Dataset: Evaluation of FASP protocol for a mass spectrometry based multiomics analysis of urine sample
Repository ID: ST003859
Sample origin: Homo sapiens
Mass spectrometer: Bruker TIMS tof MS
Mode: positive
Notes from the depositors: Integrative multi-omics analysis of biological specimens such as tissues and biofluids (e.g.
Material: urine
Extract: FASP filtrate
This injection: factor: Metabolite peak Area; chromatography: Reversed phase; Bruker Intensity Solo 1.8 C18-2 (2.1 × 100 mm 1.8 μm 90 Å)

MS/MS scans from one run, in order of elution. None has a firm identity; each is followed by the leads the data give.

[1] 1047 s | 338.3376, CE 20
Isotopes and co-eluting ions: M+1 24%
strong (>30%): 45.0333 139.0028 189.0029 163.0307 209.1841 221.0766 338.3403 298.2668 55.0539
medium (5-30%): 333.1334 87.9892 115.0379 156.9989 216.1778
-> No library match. No formula scored well. Low-mass fragments fit 55.0539 C4H7+, 45.0333 C2H5O+.

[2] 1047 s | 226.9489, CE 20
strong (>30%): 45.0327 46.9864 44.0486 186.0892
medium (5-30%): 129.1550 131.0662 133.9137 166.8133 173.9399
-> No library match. No formula scored well.

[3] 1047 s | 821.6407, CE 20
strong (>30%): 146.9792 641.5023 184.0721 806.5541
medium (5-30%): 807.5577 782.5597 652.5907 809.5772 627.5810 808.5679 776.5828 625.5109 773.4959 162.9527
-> A weak lead: SM 41:2;O2, C46H91N2O6P, [M+Na]+. Another ion of the same compound would help confirm this. The spectrum may be mixed.
Assigned peaks: 162.9527: C2N2O5P+; 776.5828: C44H84NNaO6P+ (C2H7N lost)
